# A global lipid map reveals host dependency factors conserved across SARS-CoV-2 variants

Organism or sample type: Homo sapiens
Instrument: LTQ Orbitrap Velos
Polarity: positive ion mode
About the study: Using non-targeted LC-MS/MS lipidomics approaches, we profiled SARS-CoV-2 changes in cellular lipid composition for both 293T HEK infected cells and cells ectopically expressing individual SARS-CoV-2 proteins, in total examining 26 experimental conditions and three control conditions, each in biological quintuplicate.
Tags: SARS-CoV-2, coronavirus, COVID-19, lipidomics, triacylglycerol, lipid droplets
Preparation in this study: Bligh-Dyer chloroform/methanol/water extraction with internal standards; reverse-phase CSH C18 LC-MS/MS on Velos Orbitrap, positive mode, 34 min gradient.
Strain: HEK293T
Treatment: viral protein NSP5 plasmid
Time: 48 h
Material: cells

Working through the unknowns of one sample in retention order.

{"title": "S1", "z": "1+", "precursorMz": 775.5991, "rtSec": 1177, "masses": [146.9828, 592.5334, 570.5514, 716.5266, 775.6005, 474.3005], "heights": [100, 71, 44, 30, 13, 5], "assignment": ["", "C37H70NO4+", "C38H70N2O+•", "C39H75NO8P+ (loss of C3H9N)", "C42H84N2O8P+ precursor", "C24H45NO6P+"]}
Interpretation: Composition C42H84N2O8P+; not identified further. Class: Glycerophospholipids. A better scan would help confirm this.

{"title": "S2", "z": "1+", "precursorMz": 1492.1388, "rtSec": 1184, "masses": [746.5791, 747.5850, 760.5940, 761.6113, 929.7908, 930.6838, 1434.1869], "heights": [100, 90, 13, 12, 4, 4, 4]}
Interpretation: Ion formula probably C82H161N2O16P2+. This ion alone may not settle the call. Some main peaks are unassigned, so the spectrum may be mixed.

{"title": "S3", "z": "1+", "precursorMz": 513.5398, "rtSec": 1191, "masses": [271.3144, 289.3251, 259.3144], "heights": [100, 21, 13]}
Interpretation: Reads as inorganic or metal-containing ion. A better scan would help confirm this.

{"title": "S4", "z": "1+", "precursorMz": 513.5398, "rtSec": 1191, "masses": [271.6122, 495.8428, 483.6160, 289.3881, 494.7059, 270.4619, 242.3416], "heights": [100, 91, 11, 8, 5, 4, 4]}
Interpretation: Reads as inorganic or metal-containing ion. A better scan would help confirm this.

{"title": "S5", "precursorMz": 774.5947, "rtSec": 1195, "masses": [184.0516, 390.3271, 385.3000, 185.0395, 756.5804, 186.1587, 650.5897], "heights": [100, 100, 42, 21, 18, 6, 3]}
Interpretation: Ion formula probably C46H80NO8+. A better scan would help confirm this.

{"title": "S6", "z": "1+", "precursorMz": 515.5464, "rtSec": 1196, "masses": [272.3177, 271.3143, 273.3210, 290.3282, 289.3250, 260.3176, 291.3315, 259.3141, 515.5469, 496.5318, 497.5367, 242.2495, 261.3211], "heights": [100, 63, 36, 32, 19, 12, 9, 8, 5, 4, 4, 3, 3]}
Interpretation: Reads as inorganic or metal-containing ion. A better scan would help confirm this.

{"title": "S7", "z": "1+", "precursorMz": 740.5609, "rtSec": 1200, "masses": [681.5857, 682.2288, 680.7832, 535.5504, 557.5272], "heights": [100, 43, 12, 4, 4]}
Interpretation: Ion formula probably C40H80NNaO7P+. A better scan would help confirm this.

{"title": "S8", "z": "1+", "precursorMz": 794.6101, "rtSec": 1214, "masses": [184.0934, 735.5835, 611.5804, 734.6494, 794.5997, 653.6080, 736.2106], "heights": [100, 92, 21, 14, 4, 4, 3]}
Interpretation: Ion formula probably C46H85NO7P+. A better scan would help confirm this.

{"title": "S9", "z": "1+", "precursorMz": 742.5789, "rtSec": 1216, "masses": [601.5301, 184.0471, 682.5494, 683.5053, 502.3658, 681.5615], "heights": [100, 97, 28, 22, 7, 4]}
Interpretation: Ion formula probably C42H81NO7P+. A better scan would help confirm this.

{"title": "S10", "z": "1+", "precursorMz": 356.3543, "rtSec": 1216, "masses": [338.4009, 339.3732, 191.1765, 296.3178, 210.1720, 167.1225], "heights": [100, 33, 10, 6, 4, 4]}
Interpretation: Ion formula probably C22H46NO2+. Some main peaks are unassigned, so the spectrum may be mixed.

{"title": "S11", "z": "1+", "precursorMz": 746.5143, "rtSec": 1220, "masses": [184.0747, 703.4723, 164.0095, 605.4948, 120.9670, 463.2252, 279.2703, 583.5126, 145.9988, 185.0782, 746.5134, 623.5049, 417.2408, 95.0861, 97.0655, 386.2452, 121.1021, 176.9937, 135.1179, 203.1807, 109.1019, 97.1019], "heights": [100, 86, 71, 65, 45, 32, 25, 14, 12, 10, 10, 8, 8, 6, 6, 6, 5, 5, 4, 4, 4, 4], "assignment": ["", "C39H69NaO7P+ (loss of C2H5N)", "C2H8NNaO4P+", "", "", "C23H37NaO6P+", "C19H35O+", "C39H67O3+", "C2H6NNaO3P+", "", "C41H74NNaO7P+ precursor", "", "C19H39NaO6P+", "C7H11+", "C6H9O+", "C18H38NNaO4P+", "C9H13+", "C3H7NaO5P+", "C10H15+", "C15H23+", "", ""]}
Interpretation: Ion formula probably C41H74NNaO7P+. Class: Glycerophospholipids. A better scan would help confirm this.

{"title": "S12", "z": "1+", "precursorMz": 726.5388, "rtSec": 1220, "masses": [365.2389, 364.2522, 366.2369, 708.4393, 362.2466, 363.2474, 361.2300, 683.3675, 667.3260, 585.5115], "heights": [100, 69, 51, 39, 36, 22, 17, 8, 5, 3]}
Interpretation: Ion formula probably C41H75NO7P+. What was isolated is the M+2 isotope of that ion.

{"title": "S13", "z": "1+", "precursorMz": 724.5318, "rtSec": 1227, "masses": [364.2668, 361.2926, 706.5500], "heights": [100, 33, 14], "assignment": ["C25H34NO+", "", ""]}
Interpretation: Ion formula probably C41H75NO7P+.

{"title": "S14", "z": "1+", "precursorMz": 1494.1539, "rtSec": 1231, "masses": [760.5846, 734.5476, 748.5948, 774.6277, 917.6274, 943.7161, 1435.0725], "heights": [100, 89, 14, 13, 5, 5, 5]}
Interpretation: Ion formula probably C80H164N2NaO16P2+. This ion alone may not settle the call. Some main peaks are unassigned, so the spectrum may be mixed.

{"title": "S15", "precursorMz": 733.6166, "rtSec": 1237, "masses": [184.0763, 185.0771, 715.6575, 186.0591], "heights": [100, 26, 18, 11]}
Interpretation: Ion formula probably C41H84N2O6P+. What was isolated is the M+2 isotope of that ion.

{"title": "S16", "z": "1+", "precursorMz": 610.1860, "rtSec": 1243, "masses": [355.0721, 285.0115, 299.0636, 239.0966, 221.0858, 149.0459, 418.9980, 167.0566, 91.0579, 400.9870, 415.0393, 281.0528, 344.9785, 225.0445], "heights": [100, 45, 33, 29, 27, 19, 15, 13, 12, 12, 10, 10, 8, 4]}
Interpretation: Reads as siloxane background ion.

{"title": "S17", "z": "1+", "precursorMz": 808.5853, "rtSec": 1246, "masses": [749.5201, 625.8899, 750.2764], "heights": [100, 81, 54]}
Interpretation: Ion formula probably C44H84NNaO8P+. A better scan would help confirm this. Some main peaks are unassigned, so the spectrum may be mixed.

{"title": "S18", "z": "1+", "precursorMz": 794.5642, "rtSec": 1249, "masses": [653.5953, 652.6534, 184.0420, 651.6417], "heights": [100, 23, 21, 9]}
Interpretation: Ion formula probably C45H79NO8P+. What was isolated is the M+2 isotope of that ion.

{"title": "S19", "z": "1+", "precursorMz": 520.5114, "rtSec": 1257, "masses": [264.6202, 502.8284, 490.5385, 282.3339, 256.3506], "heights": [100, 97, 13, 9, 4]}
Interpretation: Ion formula probably C34H66NO2+. Some main peaks are unassigned, so the spectrum may be mixed.

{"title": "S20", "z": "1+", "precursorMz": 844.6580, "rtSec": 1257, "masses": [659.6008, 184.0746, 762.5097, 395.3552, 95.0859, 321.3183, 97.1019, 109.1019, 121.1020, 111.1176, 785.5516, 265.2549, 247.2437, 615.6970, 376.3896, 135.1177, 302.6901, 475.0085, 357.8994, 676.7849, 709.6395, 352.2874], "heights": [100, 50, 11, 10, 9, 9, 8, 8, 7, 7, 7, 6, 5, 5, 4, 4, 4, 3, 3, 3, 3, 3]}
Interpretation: Small ions: 121.1020 C9H13+, 111.1176 C8H15+, 109.1019 C8H13+, 97.1019 C7H13+, 95.0859 C7H11+. No formula scored well. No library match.

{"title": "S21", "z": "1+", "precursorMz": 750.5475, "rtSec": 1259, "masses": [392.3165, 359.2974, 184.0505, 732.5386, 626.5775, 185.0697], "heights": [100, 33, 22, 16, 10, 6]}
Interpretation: Ion formula probably C43H77NO7P+.

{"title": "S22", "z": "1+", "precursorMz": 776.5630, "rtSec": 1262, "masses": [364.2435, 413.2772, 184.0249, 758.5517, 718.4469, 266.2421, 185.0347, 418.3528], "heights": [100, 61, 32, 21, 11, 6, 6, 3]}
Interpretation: Ion formula probably C45H79NO7P+. A better scan would help confirm this.
